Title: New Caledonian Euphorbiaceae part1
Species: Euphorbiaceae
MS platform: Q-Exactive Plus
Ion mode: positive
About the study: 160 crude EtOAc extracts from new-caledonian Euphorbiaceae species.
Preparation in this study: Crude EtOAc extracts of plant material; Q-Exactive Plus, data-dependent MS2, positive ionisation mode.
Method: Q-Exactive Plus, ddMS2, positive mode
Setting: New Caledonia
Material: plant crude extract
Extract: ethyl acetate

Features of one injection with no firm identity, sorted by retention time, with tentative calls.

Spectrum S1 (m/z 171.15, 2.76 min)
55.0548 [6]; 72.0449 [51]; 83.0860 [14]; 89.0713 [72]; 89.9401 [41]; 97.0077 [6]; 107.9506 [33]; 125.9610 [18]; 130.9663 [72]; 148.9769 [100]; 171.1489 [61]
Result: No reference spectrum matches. No formula scored well. Small ions: 89.0713 C3H9N2O+, 83.0860 C6H11+, 72.0449 C3H6NO+, 55.0548 C4H7+.

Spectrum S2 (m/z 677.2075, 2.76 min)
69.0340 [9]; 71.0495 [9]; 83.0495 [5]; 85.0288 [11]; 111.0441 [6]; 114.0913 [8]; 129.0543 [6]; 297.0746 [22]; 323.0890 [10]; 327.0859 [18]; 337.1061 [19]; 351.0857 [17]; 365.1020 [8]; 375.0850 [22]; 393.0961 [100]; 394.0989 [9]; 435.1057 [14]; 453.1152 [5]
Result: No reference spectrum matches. No formula scored well. Small ions: 114.0913 C6H12NO+, 111.0441 C6H7O2+, 85.0288 C4H5O2+, 71.0495 C4H7O+, 69.0340 C4H5O+.

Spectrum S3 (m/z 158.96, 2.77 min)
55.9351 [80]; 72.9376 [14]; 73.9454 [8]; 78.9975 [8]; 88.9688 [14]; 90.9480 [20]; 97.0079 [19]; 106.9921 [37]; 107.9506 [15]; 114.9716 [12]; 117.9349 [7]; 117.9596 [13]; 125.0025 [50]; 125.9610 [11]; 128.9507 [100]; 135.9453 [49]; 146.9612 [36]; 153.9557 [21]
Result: Reads as inorganic or metal-containing ion. Confidence 0.80.

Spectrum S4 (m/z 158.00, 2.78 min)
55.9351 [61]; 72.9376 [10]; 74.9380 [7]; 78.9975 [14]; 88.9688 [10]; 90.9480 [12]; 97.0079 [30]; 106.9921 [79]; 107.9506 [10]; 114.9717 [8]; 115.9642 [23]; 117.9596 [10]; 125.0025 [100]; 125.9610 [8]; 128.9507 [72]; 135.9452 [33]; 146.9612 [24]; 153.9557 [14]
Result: Reads as inorganic or metal-containing ion. Confidence 0.80.

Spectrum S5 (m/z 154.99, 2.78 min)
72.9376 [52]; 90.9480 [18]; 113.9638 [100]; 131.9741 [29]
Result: Reads as inorganic or metal-containing ion. Confidence 0.80.

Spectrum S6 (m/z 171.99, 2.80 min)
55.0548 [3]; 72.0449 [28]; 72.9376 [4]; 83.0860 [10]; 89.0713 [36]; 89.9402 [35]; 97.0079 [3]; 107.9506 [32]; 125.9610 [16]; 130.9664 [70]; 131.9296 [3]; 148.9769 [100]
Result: Reads as inorganic or metal-containing ion. Confidence 0.80.

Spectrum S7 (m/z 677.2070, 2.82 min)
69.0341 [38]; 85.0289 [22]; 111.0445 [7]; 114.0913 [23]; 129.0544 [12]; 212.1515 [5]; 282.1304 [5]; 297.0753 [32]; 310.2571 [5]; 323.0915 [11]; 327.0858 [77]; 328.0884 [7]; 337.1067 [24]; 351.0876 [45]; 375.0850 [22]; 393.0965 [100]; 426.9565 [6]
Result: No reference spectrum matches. No formula scored well. Small ions: 114.0913 C6H12NO+, 111.0445 C6H7O2+, 85.0289 C4H5O2+, 69.0341 C4H5O+.

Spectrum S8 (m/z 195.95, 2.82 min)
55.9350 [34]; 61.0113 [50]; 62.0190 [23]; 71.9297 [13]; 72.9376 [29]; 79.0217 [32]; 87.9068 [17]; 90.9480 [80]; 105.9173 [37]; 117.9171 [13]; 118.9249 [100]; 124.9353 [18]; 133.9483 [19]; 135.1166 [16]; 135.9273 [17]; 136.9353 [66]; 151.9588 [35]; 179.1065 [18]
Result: Reads as inorganic or metal-containing ion. Confidence 0.80.

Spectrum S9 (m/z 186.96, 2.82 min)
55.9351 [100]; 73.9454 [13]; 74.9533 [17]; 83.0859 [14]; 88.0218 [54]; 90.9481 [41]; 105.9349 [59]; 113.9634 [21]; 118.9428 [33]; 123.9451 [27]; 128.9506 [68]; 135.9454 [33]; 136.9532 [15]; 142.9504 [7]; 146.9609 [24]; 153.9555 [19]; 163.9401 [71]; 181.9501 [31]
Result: Reads as inorganic or metal-containing ion. Confidence 0.80.

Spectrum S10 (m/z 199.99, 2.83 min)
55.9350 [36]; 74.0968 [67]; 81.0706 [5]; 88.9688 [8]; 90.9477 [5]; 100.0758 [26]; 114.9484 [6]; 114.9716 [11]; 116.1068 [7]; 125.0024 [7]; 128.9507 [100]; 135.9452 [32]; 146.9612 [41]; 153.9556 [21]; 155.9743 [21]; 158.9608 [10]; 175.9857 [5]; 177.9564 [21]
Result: Probably not a sample metabolite as such: iron adduct ion, FeC4H13O3Cl+. Confidence 0.94.

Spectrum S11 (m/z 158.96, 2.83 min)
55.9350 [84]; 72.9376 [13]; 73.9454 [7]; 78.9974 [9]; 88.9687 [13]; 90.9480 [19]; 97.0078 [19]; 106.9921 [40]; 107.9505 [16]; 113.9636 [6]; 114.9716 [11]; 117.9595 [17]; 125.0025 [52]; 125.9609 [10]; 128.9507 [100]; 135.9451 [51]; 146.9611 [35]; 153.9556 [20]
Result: Reads as inorganic or metal-containing ion. Confidence 0.80.

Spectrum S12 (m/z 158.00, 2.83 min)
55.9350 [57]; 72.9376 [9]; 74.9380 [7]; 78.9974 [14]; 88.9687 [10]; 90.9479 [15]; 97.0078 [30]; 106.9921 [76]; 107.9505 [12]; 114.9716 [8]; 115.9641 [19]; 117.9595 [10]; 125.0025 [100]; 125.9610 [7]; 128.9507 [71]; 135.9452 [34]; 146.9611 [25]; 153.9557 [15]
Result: Reads as inorganic or metal-containing ion. Confidence 0.80.

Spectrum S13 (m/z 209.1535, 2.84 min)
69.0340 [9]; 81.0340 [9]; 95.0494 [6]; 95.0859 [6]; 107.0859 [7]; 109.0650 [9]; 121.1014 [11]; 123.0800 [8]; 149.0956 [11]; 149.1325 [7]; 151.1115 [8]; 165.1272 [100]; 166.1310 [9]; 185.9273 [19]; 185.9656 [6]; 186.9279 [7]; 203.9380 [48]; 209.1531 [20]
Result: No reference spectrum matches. No formula scored well. Small ions: 149.1325 C11H17+, 109.0650 C7H9O+, 107.0859 C8H11+, 95.0859 C7H11+, 95.0494 C6H7O+, 81.0340 C5H5O+, 69.0340 C4H5O+.

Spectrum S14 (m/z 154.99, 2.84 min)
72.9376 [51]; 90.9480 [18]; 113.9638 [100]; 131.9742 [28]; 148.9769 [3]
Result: Reads as inorganic or metal-containing ion. Confidence 0.80.

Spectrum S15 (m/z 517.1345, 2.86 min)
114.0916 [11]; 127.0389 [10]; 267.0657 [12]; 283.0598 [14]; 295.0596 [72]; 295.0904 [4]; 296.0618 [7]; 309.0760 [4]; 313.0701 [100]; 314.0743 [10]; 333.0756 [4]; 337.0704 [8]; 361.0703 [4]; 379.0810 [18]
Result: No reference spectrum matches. No formula scored well. Small ions: 127.0389 C6H7O3+, 114.0916 C6H12NO+.

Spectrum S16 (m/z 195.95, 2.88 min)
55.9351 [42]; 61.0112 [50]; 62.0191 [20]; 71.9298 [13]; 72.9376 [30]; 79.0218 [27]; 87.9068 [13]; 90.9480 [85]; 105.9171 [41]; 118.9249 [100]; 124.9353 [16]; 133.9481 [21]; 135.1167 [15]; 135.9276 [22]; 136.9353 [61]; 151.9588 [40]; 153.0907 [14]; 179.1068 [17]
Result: Reads as inorganic or metal-containing ion. Confidence 0.80.

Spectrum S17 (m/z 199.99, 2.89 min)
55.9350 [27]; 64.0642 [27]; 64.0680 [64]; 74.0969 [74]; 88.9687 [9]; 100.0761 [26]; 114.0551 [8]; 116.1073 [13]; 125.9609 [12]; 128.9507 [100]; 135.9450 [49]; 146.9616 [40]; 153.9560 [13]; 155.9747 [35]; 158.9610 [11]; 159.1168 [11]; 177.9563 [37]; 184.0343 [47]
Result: Probably not a sample metabolite as such: iron adduct ion, FeC4H13O3Cl+. Confidence 0.94.

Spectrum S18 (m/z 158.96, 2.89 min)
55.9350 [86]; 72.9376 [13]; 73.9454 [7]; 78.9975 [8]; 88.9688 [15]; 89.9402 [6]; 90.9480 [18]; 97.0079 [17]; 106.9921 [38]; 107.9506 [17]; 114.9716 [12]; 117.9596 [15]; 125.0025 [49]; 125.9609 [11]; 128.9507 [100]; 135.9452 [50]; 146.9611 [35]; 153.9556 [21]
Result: Reads as inorganic or metal-containing ion. Confidence 0.80.

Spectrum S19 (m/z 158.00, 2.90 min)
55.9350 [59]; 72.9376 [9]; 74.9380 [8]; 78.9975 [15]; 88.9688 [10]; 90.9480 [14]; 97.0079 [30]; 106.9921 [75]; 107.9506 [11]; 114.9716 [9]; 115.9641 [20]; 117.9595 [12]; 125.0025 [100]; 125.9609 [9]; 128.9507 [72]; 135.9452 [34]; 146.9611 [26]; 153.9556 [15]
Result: Reads as inorganic or metal-containing ion. Confidence 0.80.

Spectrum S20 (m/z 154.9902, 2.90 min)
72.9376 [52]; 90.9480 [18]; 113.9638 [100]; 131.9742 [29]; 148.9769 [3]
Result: Reads as inorganic or metal-containing ion. Confidence 0.80.

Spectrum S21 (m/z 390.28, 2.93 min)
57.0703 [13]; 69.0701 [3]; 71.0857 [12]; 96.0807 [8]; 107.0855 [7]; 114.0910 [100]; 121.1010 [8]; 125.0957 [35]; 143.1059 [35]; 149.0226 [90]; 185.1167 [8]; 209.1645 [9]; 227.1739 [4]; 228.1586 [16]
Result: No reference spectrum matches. No formula scored well. Small ions: 107.0855 C8H11+, 96.0807 C6H10N+, 71.0857 C5H11+, 57.0703 C4H9+.

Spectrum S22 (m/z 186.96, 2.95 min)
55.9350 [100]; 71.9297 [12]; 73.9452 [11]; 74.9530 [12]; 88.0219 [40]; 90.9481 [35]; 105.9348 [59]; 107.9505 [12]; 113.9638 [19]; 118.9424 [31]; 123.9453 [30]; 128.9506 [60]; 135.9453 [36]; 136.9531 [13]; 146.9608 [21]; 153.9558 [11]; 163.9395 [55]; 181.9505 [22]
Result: Reads as inorganic or metal-containing ion. Confidence 0.80.

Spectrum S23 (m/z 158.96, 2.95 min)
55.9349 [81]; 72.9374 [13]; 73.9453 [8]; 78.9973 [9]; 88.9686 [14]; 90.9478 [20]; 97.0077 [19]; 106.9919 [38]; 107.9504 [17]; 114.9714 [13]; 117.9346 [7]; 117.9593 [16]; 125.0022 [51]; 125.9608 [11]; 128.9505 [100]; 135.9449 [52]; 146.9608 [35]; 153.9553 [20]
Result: Reads as inorganic or metal-containing ion. Confidence 0.80.

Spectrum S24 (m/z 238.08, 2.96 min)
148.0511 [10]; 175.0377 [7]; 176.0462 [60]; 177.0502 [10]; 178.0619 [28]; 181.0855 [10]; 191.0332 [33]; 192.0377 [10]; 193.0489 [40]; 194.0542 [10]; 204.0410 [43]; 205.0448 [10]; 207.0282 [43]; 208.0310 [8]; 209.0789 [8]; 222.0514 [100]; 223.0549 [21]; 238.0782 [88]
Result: Tentative composition C12H13O5+. The selected precursor is its M+1 isotope peak. Confidence 0.80.

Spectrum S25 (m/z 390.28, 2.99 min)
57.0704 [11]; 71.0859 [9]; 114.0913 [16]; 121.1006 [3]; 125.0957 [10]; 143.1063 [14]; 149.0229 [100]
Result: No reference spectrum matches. No formula scored well. Small ions: 114.0913 C6H12NO+, 71.0859 C5H11+, 57.0704 C4H9+.
